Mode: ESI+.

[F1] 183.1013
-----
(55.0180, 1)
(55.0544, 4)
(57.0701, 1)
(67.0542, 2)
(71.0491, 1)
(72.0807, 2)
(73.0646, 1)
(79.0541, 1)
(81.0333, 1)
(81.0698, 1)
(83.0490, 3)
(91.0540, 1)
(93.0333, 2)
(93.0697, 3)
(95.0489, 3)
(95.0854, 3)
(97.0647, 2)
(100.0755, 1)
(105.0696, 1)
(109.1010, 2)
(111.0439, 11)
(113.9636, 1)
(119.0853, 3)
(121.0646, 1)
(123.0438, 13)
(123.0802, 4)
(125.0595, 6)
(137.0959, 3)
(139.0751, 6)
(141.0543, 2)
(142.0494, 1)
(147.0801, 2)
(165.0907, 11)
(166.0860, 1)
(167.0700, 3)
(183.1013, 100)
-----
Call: Ion C10H15O3+, likely [M+H]+ of C10H14O3; structure open. (p = 0.86). Observed at 4.4 min.
Peak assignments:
183.1013 precursor
167.0700 C9H11O3+ (CH4 lost)
165.0907 C10H13O2+ (H2O lost)
147.0801 C10H11O+ (2 H2O lost)
141.0543 C7H9O3+ (C3H6 lost)
139.0751 C8H11O2+ (C2H4O lost)
137.0959 C9H13O+ (CH2O2 lost)
125.0595 C7H9O2+ (C3H6O lost)
123.0802 C8H11O+ (C2H4O2 lost)
123.0438 C7H7O2+ (C3H8O lost)
121.0646 C8H9O+ (C2H6O2 lost)
119.0853 C9H11+ (CH2O2 + H2O lost)
111.0439 C6H7O2+ (C4H8O lost)
109.1010 C8H13+ (C2H2O3 lost)
105.0696 C8H9+ (C2H6O3 lost)
97.0647 C6H9O+ (C4H6O2 lost)
95.0854 C7H11+ (C3H4O3 lost)
95.0489 C6H7O+ (C4H8O2 lost)
93.0697 C7H9+ (C3H6O3 lost)
93.0333 C6H5O+ (C4H10O2 lost)
91.0540 C7H7+ (C3H8O3 lost)
83.0490 C5H7O+
81.0698 C6H9+
81.0333 C5H5O+
79.0541 C6H7+
73.0646 C4H9O+
71.0491 C4H7O+
67.0542 C5H7+
57.0701 C4H9+
55.0544 C4H7+
55.0180 C3H3O+

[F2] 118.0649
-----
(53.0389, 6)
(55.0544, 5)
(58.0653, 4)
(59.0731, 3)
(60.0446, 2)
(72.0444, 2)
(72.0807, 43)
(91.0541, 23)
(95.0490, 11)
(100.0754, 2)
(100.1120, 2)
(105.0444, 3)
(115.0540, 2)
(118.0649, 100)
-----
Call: Ion formula probably C8H8N+. Observed at 4.4 min.

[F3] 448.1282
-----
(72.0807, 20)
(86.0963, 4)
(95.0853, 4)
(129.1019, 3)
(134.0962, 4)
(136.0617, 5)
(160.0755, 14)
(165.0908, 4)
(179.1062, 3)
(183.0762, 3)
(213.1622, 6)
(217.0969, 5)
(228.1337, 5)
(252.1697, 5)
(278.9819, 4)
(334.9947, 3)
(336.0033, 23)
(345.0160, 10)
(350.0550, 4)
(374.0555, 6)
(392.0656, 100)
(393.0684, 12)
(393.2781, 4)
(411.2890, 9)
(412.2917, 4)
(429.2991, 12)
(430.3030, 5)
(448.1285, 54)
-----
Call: Mass differences fit C4H8 to 392.0656. Fragments with one fitting formula: 72.0807 C4H10N+. Formula: undetermined. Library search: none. Observed at 4.3 min.

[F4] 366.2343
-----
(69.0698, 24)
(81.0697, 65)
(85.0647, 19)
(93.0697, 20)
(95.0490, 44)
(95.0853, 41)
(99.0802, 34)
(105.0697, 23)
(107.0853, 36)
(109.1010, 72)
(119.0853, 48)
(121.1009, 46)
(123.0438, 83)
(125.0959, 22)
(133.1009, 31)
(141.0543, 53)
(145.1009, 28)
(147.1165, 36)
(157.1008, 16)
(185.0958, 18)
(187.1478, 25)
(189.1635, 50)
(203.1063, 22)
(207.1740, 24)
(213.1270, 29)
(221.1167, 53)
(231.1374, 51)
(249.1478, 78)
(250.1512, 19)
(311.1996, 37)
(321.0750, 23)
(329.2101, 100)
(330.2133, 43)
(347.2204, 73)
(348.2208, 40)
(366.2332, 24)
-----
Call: Ion C21H33O5+, likely [M+H]+ of C21H32O5; structure open. What was isolated is the M+1 isotope of that ion. (p = 0.74). Observed at 4.4 min.

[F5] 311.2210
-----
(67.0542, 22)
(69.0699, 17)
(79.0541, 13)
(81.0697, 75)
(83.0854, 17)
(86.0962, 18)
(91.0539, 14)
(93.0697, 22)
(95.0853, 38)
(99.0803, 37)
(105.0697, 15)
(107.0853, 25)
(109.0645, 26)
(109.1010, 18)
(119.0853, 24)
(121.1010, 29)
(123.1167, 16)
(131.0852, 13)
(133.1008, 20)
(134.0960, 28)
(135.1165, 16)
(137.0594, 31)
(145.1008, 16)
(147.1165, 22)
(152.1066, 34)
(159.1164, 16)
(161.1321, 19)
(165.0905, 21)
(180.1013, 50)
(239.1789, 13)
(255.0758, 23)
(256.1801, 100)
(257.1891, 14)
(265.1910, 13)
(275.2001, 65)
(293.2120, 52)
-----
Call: Mass differences fit 2 H2O to 275.2001, 3 H2O to 257.1891. Fragments with one fitting formula: 161.1321 C12H17+, 147.1165 C11H15+, 135.1165 C10H15+, 134.0960 C9H12N+, 133.1008 C10H13+, 123.1167 C9H15+, 119.0853 C9H11+, 109.1010 C8H13+, 109.0645 C7H9O+, 107.0853 C8H11+, 105.0697 C8H9+, 99.0803 C6H11O+, 95.0853 C7H11+, 93.0697 C7H9+, 91.0539 C7H7+, 86.0962 C5H12N+, 83.0854 C6H11+, 81.0697 C6H9+, 79.0541 C6H7+, 69.0699 C5H9+, 67.0542 C5H7+. Formula: undetermined. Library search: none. Observed at 4.4 min.

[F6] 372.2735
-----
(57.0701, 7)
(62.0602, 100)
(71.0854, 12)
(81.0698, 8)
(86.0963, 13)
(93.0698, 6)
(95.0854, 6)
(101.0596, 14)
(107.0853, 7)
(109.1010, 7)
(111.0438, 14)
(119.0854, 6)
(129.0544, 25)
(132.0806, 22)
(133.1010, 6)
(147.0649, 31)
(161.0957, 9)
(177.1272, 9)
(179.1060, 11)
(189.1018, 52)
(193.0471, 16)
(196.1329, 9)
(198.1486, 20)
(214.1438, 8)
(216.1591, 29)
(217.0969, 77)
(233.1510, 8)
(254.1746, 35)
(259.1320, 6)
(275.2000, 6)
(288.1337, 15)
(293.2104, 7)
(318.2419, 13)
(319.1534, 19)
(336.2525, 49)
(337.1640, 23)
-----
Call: Ion C20H38NO5+, likely [M+H]+ of C20H37NO5; structure open. (p = 0.85). Observed at 4.4 min.
Peak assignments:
336.2525 C20H34NO3+ (2 H2O lost)
318.2419 C20H32NO2+ (3 H2O lost)
293.2104 C18H29O3+ (C2H9NO2 lost)
275.2000 C18H27O2+ (C2H11NO3 lost)
254.1746 C14H24NO3+
216.1591 C11H22NO3+
214.1438 C11H20NO3+
198.1486 C11H20NO2+
196.1329 C11H18NO2+
179.1060 C11H15O2+
177.1272 C12H17O+
161.0957 C11H13O+
147.0649 C6H11O4+
133.1010 C10H13+
132.0806 C9H10N+
129.0544 C6H9O3+
119.0854 C9H11+
111.0438 C6H7O2+
109.1010 C8H13+
107.0853 C8H11+
101.0596 C5H9O2+
95.0854 C7H11+
93.0698 C7H9+
86.0963 C5H12N+
81.0698 C6H9+
71.0854 C5H11+
62.0602 C2H8NO+
57.0701 C4H9+

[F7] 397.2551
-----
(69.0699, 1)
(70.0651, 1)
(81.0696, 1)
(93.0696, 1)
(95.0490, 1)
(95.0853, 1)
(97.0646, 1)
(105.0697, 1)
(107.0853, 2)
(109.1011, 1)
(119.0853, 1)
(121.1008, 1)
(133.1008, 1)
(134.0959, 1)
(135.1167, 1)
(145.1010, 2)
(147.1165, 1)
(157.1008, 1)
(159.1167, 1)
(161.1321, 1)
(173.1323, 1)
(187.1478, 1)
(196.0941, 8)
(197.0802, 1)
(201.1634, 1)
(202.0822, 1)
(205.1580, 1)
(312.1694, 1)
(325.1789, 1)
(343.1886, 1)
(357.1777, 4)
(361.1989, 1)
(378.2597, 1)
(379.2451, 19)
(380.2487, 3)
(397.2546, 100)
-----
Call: Ion formula probably C20H38NaO6+. (p = 0.51). Observed at 4.4 min.
Peak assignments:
397.2546 precursor
379.2451 C20H36NaO5+ (H2O lost)
201.1634 C15H21+
187.1478 C14H19+
173.1323 C13H17+
159.1167 C12H15+
147.1165 C11H15+
145.1010 C11H13+
133.1008 C10H13+
119.0853 C9H11+
109.1011 C8H13+
107.0853 C8H11+
105.0697 C8H9+
95.0853 C7H11+
93.0696 C7H9+
81.0696 C6H9+

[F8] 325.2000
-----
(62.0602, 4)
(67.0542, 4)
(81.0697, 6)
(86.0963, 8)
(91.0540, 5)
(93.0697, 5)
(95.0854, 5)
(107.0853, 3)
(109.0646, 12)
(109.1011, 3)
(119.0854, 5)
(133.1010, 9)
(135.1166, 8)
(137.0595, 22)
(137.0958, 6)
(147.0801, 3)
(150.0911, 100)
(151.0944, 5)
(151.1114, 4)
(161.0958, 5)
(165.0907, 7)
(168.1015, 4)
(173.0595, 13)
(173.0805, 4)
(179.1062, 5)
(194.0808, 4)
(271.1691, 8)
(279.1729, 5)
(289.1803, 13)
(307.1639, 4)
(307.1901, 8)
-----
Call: Ion formula probably C18H29O5+. Much of the strong signal is not assigned to this ion. Observed at 4.4 min.

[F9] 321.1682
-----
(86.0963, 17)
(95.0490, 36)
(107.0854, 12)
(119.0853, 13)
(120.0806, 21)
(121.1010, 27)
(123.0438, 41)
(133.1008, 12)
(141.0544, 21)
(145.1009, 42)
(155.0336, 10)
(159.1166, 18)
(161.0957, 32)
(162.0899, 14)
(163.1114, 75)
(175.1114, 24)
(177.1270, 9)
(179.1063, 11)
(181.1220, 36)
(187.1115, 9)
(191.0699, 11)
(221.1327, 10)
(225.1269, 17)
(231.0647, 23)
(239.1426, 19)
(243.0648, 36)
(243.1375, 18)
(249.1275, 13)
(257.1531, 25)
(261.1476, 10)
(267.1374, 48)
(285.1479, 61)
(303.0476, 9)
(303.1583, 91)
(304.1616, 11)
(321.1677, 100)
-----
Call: Mass differences fit H2O to 303.1583, 2 H2O to 285.1479, 3 H2O to 267.1374, CH2O2 + H2O to 257.1531. Fragments with one fitting formula: 163.1114 C11H15O+, 159.1166 C12H15+, 155.0336 C7H7O4+, 145.1009 C11H13+, 141.0544 C7H9O3+, 133.1008 C10H13+, 123.0438 C7H7O2+, 120.0806 C8H10N+, 119.0853 C9H11+, 107.0854 C8H11+, 95.0490 C6H7O+, 86.0963 C5H12N+. Formula: undetermined. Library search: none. Observed at 4.3 min.

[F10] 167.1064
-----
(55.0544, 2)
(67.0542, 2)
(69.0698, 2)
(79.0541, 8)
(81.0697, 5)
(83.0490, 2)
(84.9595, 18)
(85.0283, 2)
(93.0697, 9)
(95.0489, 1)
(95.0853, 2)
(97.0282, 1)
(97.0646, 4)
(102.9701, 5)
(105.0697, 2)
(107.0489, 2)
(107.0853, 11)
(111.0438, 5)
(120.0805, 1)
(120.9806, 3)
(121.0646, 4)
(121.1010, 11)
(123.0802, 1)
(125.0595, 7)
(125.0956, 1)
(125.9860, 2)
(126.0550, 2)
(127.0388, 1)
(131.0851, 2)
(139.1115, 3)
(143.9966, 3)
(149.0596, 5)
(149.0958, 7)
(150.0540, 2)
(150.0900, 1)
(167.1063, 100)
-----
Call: The ion is C10H15O2+. (p = 1.00). Observed at 4.4 min.
Peak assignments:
167.1063 precursor
149.0958 C10H13O+ (H2O lost)
139.1115 C9H15O+ (CO lost)
131.0851 C10H11+ (2 H2O lost)
125.0956 C8H13O+ (C2H2O lost)
125.0595 C7H9O2+ (C3H6 lost)
123.0802 C8H11O+ (C2H4O lost)
121.0646 C8H9O+ (C2H6O lost)
111.0438 C6H7O2+ (C4H8 lost)
107.0853 C8H11+ (C2H4O2 lost)
107.0489 C7H7O+ (C3H8O lost)
105.0697 C8H9+ (C2H6O2 lost)
97.0646 C6H9O+ (C4H6O lost)
97.0282 C5H5O2+ (C5H10 lost)
95.0853 C7H11+ (C3H4O2 lost)
95.0489 C6H7O+ (C4H8O lost)
93.0697 C7H9+ (C3H6O2 lost)
85.0283 C4H5O2+ (C6H10 lost)
83.0490 C5H7O+ (C5H8O lost)
81.0697 C6H9+ (C4H6O2 lost)
79.0541 C6H7+ (C4H8O2 lost)
69.0698 C5H9+ (C5H6O2 lost)
67.0542 C5H7+
55.0544 C4H7+

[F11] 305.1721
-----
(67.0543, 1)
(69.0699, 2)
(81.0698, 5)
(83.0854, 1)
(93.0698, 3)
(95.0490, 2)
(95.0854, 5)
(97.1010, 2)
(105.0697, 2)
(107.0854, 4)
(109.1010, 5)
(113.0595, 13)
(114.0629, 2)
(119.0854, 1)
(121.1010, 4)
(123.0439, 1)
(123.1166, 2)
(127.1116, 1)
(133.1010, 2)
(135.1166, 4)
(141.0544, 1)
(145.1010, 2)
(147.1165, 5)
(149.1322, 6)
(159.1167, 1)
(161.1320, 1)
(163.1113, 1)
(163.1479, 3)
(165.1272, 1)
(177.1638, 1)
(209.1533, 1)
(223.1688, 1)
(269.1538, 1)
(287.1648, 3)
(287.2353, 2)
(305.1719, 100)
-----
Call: Ion formula probably C16H26NaO4+. (p = 0.60). Observed at 4.3 min.
Peak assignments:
305.1719 precursor
223.1688 C14H23O2+ (C2H3NaO2 lost)
209.1533 C13H21O2+ (C3H5NaO2 lost)
177.1638 C13H21+
165.1272 C11H17O+
163.1479 C12H19+
163.1113 C11H15O+
161.1320 C12H17+
159.1167 C12H15+
149.1322 C11H17+
147.1165 C11H15+
145.1010 C11H13+
141.0544 C7H9O3+
135.1166 C10H15+
133.1010 C10H13+
127.1116 C8H15O+
123.1166 C9H15+
123.0439 C7H7O2+
119.0854 C9H11+
113.0595 C6H9O2+
109.1010 C8H13+
107.0854 C8H11+
105.0697 C8H9+
97.1010 C7H13+
95.0854 C7H11+
95.0490 C6H7O+
93.0698 C7H9+
83.0854 C6H11+
81.0698 C6H9+
69.0699 C5H9+
67.0543 C5H7+

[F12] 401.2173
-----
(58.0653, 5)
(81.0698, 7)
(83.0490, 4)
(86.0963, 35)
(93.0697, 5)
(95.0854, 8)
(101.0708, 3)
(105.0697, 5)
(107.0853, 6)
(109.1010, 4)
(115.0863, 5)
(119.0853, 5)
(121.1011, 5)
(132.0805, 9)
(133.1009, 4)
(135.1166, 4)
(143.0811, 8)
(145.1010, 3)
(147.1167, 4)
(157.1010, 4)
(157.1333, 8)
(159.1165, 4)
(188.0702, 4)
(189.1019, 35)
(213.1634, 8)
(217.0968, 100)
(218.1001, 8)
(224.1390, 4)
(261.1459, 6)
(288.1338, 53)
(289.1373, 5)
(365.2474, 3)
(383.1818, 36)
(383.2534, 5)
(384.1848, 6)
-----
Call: Tentatively CC(C)CC1NC(=O)C(C)NC(=O)CNC(=O)C(=Cc2ccccc2)N(C)C1=O or a related isomer (C21H28N4O4, [M+H]+). (p = 0.51). Observed at 4.4 min.
Peak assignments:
288.1338 C15H18N3O3+
224.1390 C11H18N3O2+
217.0968 C12H13N2O2+
213.1634 C16H21+
189.1019 C11H13N2O+
159.1165 C12H15+
157.1333 C8H17N2O+
143.0811 C6H11N2O2+
135.1166 C10H15+
133.1009 C10H13+
132.0805 C9H10N+
119.0853 C9H11+
115.0863 C5H11N2O+
109.1010 C8H13+
107.0853 C8H11+
105.0697 C8H9+
95.0854 C7H11+
93.0697 C7H9+
86.0963 C5H12N+
83.0490 C5H7O+
81.0698 C6H9+
58.0653 C3H8N+
Ranked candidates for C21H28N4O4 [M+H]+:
CC(C)CC1NC(=O)C(C)NC(=O)CNC(=O)C(=Cc2ccccc2)N(C)C1=O 22%
CCC(C)C1NC(=O)C(C)NC(=O)CNC(=O)C(=Cc2ccccc2)N(C)C1=O (in silico) 3%
other 75%

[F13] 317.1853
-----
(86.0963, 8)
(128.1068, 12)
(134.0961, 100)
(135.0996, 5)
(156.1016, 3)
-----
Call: Ion formula probably C18H25N2O3+. (p = 0.89). Observed at 4.4 min.
Peak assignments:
134.0961 C9H12N+
128.1068 C7H14NO+
86.0963 C5H12N+
Ranked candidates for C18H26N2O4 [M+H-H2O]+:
Simplicilliumtide H, CCC(C)C(NC(C)=O)C(=O)N(C)C(Cc1ccccc1)C(=O)O 34%
CC(=O)NC(CC(C)C)C(=O)N(C)C(Cc1ccccc1)C(=O)O (in silico) 6%
other 60%

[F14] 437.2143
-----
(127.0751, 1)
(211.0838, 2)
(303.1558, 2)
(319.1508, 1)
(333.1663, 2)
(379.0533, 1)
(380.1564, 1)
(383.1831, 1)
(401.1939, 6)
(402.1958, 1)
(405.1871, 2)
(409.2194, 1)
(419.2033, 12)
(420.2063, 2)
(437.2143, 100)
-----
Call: [M+Na]+ of C22H30N4O4; probably Tentoxin, CC(C)CC1NC(=O)C(C)N(C)C(=O)CNC(=O)C(=Cc2ccccc2)N(C)C1=O or a near isomer. A better scan would help confirm this. (p = 0.74). Observed at 4.3 min.
Peak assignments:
437.2143 precursor
419.2033 C22H28N4NaO3+ (H2O lost)
409.2194 C21H30N4NaO3+ (CO lost)
380.1564 C19H23N3NaO4+ (C3H7N lost)
333.1663 C15H24N3NaO4+•
319.1508 C14H22N3NaO4+•
303.1558 C16H24NaO4+
211.0838 C11H12N2NaO+
127.0751 C7H11O2+
Ranked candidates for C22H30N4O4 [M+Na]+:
Tentoxin, CC(C)CC1NC(=O)C(C)N(C)C(=O)CNC(=O)C(=Cc2ccccc2)N(C)C1=O 74%
other 26%

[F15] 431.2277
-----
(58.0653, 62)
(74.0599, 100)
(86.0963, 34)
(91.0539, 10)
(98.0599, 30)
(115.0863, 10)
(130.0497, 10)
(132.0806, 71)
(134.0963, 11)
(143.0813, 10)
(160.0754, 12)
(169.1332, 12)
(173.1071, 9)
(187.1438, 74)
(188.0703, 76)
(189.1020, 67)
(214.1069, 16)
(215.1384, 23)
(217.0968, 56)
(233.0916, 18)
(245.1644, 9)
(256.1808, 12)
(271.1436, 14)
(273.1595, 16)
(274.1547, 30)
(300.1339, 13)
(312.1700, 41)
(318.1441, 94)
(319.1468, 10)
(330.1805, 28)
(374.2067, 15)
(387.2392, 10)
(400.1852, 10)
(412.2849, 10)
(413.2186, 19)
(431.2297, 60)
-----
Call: Tentatively CC(C)CC1NC(=O)C(CO)N(C)C(=O)CNC(=O)C(=Cc2ccccc2)N(C)C1=O or a related isomer (C22H30N4O5, [M+H]+). (p = 0.52). Observed at 4.3 min.
Peak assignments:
431.2297 precursor
413.2186 C22H29N4O4+ (H2O lost)
400.1852 C21H26N3O5+ (CH5N lost)
387.2392 C21H31N4O3+ (CO2 lost)
374.2067 C20H28N3O4+ (C2H3NO lost)
330.1805 C18H24N3O3+
318.1441 C16H20N3O4+
312.1700 C18H22N3O2+
300.1339 C16H18N3O3+
274.1547 C15H20N3O2+
273.1595 C16H21N2O2+
271.1436 C16H19N2O2+
256.1808 C16H22N3+
245.1644 C15H21N2O+
233.0916 C12H13N2O3+
217.0968 C12H13N2O2+
215.1384 C10H19N2O3+
214.1069 C10H16NO4+
189.1020 C11H13N2O+
188.0703 C11H10NO2+
187.1438 C9H19N2O2+
173.1071 C11H13N2+
169.1332 C9H17N2O+
160.0754 C10H10NO+
143.0813 C6H11N2O2+
134.0963 C9H12N+
132.0806 C9H10N+
130.0497 C5H8NO3+
115.0863 C5H11N2O+
98.0599 C5H8NO+
91.0539 C7H7+
86.0963 C5H12N+
74.0599 C3H8NO+
58.0653 C3H8N+
Ranked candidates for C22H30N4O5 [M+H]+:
CC(C)CC1NC(=O)C(CO)N(C)C(=O)CNC(=O)C(=Cc2ccccc2)N(C)C1=O 38%
CCC(C)C1NC(=O)C(CO)N(C)C(=O)CNC(=O)C(=Cc2ccccc2)N(C)C1=O (in silico) 3%
other 59%

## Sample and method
Source: Alternaria
MS platform: Q Exactive
This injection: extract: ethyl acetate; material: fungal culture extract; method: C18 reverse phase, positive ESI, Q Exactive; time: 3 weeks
Project: Chemical and Genetic Fungal Diversity
MassIVE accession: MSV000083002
